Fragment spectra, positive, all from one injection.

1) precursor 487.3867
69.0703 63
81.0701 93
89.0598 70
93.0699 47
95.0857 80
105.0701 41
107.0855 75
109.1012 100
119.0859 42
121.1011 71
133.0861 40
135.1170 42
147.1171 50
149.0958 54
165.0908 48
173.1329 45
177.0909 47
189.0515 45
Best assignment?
By mass alone: 173.1329 C13H17+, 147.1171 C11H15+, 135.1170 C10H15+, 121.1011 C9H13+, 119.0859 C9H11+, 109.1012 C8H13+, 107.0855 C8H11+, 105.0701 C8H9+, 95.0857 C7H11+, 93.0699 C7H9+, 89.0598 C4H9O2+, 81.0701 C6H9+, 69.0703 C5H9+. Often a marker: 89.0598 (polyethylene glycol unit); isomers are possible. No formula scored well. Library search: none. Retention time: 311 s.

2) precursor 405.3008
81.0702 46 C6H9+
95.0856 53 C7H11+
105.0700 37 C8H9+
107.0857 34 C8H11+
109.1013 33 C8H13+
121.1012 31 C9H13+
133.1013 34 C10H13+
137.0598 84 C8H9O2+
145.1012 32 C11H13+
147.1168 39 C11H15+
159.1171 79 C12H15+
161.1329 45 C12H17+
327.2684 41 C23H35O+
337.2523 43 C24H33O+
355.2639 58 C24H35O2+
369.2794 100 C25H37O2+
373.2730 34 C24H37O3+
387.2904 69 C25H39O3+
What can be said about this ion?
Ion formula C25H41O4+; adduct and structure open. This scan alone may not settle the call. Confidence 0.96. Retention time: 311 s.

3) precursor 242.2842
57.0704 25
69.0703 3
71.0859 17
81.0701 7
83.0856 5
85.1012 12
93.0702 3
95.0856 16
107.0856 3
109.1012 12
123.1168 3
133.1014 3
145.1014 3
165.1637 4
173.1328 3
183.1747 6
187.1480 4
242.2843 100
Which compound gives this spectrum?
Ion formula C16H36N+; adduct and structure open. Retention time: 312 s.

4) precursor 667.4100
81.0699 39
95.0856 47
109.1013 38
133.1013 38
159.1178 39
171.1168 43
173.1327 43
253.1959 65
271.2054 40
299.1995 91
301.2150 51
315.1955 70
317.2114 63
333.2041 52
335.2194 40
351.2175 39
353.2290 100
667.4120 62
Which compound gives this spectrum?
By mass alone: 173.1327 C13H17+, 171.1168 C13H15+, 159.1178 C12H15+, 133.1013 C10H13+, 109.1013 C8H13+, 95.0856 C7H11+, 81.0699 C6H9+. No formula scored well. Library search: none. Retention time: 312 s.

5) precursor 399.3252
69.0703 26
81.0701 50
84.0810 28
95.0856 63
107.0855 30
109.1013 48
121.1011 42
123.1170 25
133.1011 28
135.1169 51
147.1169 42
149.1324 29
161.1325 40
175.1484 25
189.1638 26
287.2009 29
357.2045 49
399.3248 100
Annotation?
By mass alone: 161.1325 C12H17+, 149.1324 C11H17+, 147.1169 C11H15+, 135.1169 C10H15+, 133.1011 C10H13+, 123.1170 C9H15+, 121.1011 C9H13+, 109.1013 C8H13+, 107.0855 C8H11+, 95.0856 C7H11+, 84.0810 C5H10N+, 81.0701 C6H9+, 69.0703 C5H9+. Often a marker: 84.0810 (lysine or pipecolate immonium); isomers are possible. No formula scored well. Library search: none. Retention time: 312 s.

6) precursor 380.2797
89.0598 13
95.0856 4
109.1013 12 C8H13+
121.1013 4
122.1092 6
123.1171 11 C9H15+
133.0861 5
133.1011 4 C10H13+
147.1169 6 C11H15+
193.1226 4 C12H17O2+
243.2107 4
253.1950 4
255.2105 5 C19H27+
271.2057 6 C19H27O+
272.2132 14 C19H28O+•
301.2157 100 C20H29O2+
302.2190 23
318.2187 5
Annotation?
Likely formula C22H34O4 ([M+NH4]+, ion C22H38NO4+). Likely class: Prenol lipids. Confidence 0.82. Retention time: 312 s.

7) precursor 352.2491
57.0704 13 C4H9+
71.0859 15 C5H11+
85.1013 15 C6H13+
89.0598 62
109.1012 15 C8H13+
122.1091 8
123.1170 16 C9H15+
133.0860 23
147.1169 5 C11H15+
177.1121 5
193.1224 6 C12H17O2+
195.1227 18
255.2105 5 C19H27+
272.2131 13 C19H28O+•
301.2156 100
302.2190 24
318.2184 5
335.2791 23
What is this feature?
Tentative composition C20H34NO4+. Confidence 0.76. Retention time: 313 s.
Chance of each structure for C20H30O4 [M+NH4]+: CC(C)(OO)C1=CC2=CCC3C(C)(C(=O)O)CCCC3(C)C2CC1: 0.08 | 9,13-Epidioxy-8(14)-abieten-18-oic acid, CC(C)C12C=C3CCC4C(C)(C(=O)O)CCCC4(C)C3(CC1)OO2: 0.06 | CC(C)C1=CC23CCC4C(C)(C(=O)O)CCCC4(C)C2CC1OO3: 0.04 | other: 0.82

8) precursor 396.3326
57.0704 22 C4H9+
71.0859 25 C5H11+
73.0651 5 C4H9O+
81.0701 4
83.0858 5 C6H11+
85.1014 26 C6H13+
89.0599 100 C4H9O2+
90.0632 4
95.0857 4
109.1013 4
133.0860 49 C6H13O3+
135.0805 7 C9H11O+
151.0965 3
177.1125 9 C8H17O4+
229.2164 6
239.1491 14 C10H23O6+
379.3062 27 C20H43O6+
380.3091 7
What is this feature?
Tentatively 2-[2-[2-[2-(2-decoxyethoxy)ethoxy]ethoxy]ethoxy]ethanol, CCCCCCCCCCOCCOCCOCCOCCOCCO or a related isomer (C20H42O6, [M+NH4]+). Likely class: Organooxygen compounds. Confidence 0.52. Retention time: 313 s.
Chance of each structure for C20H42O6 [M+NH4]+: 2-[2-[2-[2-(2-decoxyethoxy)ethoxy]ethoxy]ethoxy]ethanol, CCCCCCCCCCOCCOCCOCCOCCOCCO: 0.52 | CCCCC(C)CCCCOCCOCCOCCOCCOCCO: 0.06 | CCCCCCC(C)CCOCCOCCOCCOCCOCCO: 0.05 | CC(C)CCCCCCCOCCOCCOCCOCCOCCO: 0.04 | CCCCCC(C)CCCOCCOCCOCCOCCOCCO: 0.04 | other: 0.29

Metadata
Source: Rattus norvegicus
MS platform: Q Exactive
Material: feces
Project: ONR RatStudy
Repository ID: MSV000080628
